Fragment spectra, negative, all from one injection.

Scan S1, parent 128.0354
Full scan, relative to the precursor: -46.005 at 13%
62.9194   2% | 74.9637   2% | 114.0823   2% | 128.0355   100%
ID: Ion formula probably C5H6NO3-. Observed at 117 s. Collision energy 20.

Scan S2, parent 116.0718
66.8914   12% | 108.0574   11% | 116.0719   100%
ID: Ion formula probably C5H10NO2-. A better scan would help confirm this. Observed at 137 s. Collision energy 30.

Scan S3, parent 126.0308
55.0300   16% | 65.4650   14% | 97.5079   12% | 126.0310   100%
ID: The ion is C4H4N3O2-. A better scan would help confirm this. Observed at 121 s. Collision energy 40.

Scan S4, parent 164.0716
58.6776   15% | 86.0377   13% | 146.2398   16% | 147.0454   34% "C9H7O2- loss of NH3" | 164.0719   100% "precursor"
ID: Likely formula C9H11NO2 ([M-H]-, ion C9H10NO2-). A better scan would help confirm this. Observed at 136 s. Collision energy 10.
Structure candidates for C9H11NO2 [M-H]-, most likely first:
  0.39 Phenylalanine, NC(Cc1ccccc1)C(=O)O
  0.61 other

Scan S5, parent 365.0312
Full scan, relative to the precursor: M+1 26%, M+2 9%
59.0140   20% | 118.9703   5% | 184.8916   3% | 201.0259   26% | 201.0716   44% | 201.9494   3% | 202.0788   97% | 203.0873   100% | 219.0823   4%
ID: Fragments with one fitting formula: 59.0140 C2H3O2-. Tentative formulas, best first: C20H13O3S2- (score 0.28, explains 76%). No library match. Observed at 151 s. Collision energy 40.

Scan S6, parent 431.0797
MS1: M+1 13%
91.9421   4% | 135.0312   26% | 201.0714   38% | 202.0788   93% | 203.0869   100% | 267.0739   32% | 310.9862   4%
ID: Fragments with one fitting formula: 135.0312 C5H3N4O-. Tentative formulas, best first: C20H14F3N4O2S- (score 0.25, explains 95%); C15H20N4O7PS- (score 0.10, explains 95%). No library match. Observed at 119 s. Collision energy 40.

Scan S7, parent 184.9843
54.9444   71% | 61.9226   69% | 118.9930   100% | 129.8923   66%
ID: Likely inorganic or metal-containing ion. Observed at 120 s. Collision energy 50.

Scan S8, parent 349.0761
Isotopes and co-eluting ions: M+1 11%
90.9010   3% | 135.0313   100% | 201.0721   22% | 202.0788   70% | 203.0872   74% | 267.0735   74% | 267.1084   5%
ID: Fragments with one fitting formula: 135.0313 C5H3N4O-. Tentative formulas, best first: C18H13N4O2S- (score 0.27, explains 80%). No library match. Observed at 118 s. Collision energy 40.

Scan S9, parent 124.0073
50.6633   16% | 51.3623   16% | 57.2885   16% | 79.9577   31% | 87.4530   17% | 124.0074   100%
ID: The ion is C2H6NO3S-. A better scan would help confirm this. The spectrum may be mixed. Observed at 117 s. Collision energy 30.

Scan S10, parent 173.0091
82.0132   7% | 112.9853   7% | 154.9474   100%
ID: The ion is C6H5O6-. Some main peaks are unassigned, so the spectrum may be mixed. The spectrum may be mixed. Observed at 138 s. Collision energy 40.

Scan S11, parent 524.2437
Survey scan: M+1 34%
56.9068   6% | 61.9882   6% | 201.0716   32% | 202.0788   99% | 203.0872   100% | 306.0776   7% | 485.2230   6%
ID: Tentative formulas, best first: C33H34NO5- (score 0.79, explains 86%); C25H38N3O7S- (score 0.13, explains 86%). The first would be C33H35NO5 as [M-H]-. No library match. Observed at 124 s. Collision energy 40.

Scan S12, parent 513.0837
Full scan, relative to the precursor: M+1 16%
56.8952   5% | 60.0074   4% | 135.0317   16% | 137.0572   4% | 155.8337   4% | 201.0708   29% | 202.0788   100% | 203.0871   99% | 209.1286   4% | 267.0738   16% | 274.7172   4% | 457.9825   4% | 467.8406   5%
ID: Reads as copper adduct ion (CuC17H28N3O9S-). Observed at 120 s. Collision energy 40.

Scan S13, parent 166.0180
51.9991   5% | 66.9358   6% | 79.9573   66% | 80.9652   14% "HO3S- loss of C4H7NO" | 106.9809   16% "C2H3O3S- loss of C2H5NO" | 166.0179   100% "precursor"
ID: [M-H]- of C4H9NO4S, probably N-Acetyltaurine, CC(=O)NCCS(=O)(=O)O. Likely class: Organic sulfonic acids and derivatives. Observed at 146 s. Collision energy 40.
Structure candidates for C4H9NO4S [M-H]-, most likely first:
  0.78 N-Acetyltaurine, CC(=O)NCCS(=O)(=O)O
  0.03 2-(2-oxoethylamino)ethanesulfonic acid, O=CCNCCS(=O)(=O)O
  0.19 other

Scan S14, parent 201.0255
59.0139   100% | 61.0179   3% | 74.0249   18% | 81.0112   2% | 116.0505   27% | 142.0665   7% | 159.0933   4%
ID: Fragments with one fitting formula: 74.0249 C2H4NO2-. Formula: undetermined. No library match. Observed at 150 s. Collision energy 40.

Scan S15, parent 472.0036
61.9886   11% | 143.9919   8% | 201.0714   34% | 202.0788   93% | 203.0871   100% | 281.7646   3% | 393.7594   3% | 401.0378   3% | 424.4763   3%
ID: Reads as copper adduct ion (CuC14H16N3O10Na-). Observed at 143 s. Collision energy 40.

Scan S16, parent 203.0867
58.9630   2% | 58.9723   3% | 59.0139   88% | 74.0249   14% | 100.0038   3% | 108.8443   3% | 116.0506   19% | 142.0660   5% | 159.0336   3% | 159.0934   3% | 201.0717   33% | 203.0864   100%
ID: Ion formula probably C16H11-. Possibly formed in the source. The spectrum may be mixed. Observed at 151 s. Collision energy 40.

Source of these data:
Instrument: Thermo Orbitrap Exploris 120
Method: QC scan range m/z 70-1050
Run type: pooled QC
Sample: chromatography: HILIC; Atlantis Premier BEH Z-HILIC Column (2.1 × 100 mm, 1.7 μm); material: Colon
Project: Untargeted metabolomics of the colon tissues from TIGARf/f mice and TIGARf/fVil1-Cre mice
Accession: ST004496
